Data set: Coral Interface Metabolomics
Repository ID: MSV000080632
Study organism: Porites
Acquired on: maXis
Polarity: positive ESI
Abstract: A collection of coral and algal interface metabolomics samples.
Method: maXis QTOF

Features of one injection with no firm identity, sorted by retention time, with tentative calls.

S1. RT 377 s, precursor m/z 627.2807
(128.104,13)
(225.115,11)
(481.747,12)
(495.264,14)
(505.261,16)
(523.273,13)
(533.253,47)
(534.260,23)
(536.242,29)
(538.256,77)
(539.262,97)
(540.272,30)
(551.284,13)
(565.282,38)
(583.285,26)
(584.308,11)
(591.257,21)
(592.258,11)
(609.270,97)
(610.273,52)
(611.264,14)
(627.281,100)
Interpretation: Ion C35H39N4O7+, likely [M+H]+ of C35H38N4O7; structure open. Class: Tetrapyrroles and derivatives. Confidence 0.89.
Peaks:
225.115: C15H15NO+•
495.264: C32H35N2O3+
505.261: C32H33N4O2+
523.273: C34H37NO4+•
534.260: C30H36N3O6+
565.282: C34H37N4O4+
591.257: C35H35N4O5+
609.270: C35H37N4O6+
611.264: C35H37N3O7+•
627.281: C35H39N4O7+ precursor
Possible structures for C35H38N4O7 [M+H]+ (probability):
CCC1=C(C)C2=NC1=CC1=NC(=C(CC(=O)OC)C3=NC(=CC4=NC(=C2)C(C(C)O)=C4C)C(C)C3CCC(=O)O)C(C(=O)O)=C1C (in silico): 0.05
CCC1c2cc3[nH]c4c(c3C)C(=O)C(O)(C(=O)OC)c4c3nc(cc4[nH]c(cc(n2)C1C)c(C(C)=O)c4C)C(C)C3CCC(=O)O: 0.05
CCC1c2cc3[nH]c4c(c3C)C(=O)C(C(=O)OC)c4c3nc(cc4[nH]c(cc(n2)C1C)c(C(C)=O)c4C)C(C)C3C(O)CC(=O)O (in silico): 0.03
not listed: 0.87

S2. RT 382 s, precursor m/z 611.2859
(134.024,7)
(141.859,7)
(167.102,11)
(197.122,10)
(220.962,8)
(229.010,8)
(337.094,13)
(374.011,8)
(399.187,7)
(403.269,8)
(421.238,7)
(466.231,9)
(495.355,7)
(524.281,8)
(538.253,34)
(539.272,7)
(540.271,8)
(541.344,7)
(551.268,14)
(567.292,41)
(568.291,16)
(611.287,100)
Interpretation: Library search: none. No confident formula. Losses from the precursor: C2H4O2 to 551.268.

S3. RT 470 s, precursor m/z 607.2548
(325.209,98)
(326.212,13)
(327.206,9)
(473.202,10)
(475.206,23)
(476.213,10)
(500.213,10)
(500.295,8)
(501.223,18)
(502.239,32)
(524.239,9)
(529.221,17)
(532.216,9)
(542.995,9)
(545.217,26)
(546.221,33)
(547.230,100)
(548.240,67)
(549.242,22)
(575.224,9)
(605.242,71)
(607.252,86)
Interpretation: Ion formula probably C35H35N4O6+. Another ion of the same compound would help confirm this.

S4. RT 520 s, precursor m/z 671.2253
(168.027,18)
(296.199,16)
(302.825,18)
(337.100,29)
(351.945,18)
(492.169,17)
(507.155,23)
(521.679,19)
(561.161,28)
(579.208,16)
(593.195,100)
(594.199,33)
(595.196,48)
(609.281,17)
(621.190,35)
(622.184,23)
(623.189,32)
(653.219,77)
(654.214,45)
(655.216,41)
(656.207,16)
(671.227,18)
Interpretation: Ion formula probably C35H32F4N4NaO4+. Confidence 0.52.
Peaks:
561.161: C32H24F2N2NaO4+
623.189: C33H27F3N4NaO4+
671.227: C35H32F4N4NaO4+ precursor

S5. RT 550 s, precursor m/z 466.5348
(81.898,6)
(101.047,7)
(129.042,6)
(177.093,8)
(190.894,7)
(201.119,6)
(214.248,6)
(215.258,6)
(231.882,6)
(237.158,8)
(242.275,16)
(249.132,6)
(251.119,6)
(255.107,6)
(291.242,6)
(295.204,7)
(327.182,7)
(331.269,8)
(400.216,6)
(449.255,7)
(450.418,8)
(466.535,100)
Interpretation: Ion formula probably C32H68N+. A better scan would help confirm this.

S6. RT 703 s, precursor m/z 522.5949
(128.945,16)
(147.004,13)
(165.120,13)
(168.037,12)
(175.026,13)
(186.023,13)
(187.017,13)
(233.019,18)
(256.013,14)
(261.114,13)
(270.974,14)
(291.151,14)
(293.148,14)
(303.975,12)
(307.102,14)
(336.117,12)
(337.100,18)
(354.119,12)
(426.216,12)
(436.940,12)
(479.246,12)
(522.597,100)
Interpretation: Ion formula probably C36H76N+. A better scan would help confirm this. Much of the strong signal is not assigned to this ion.
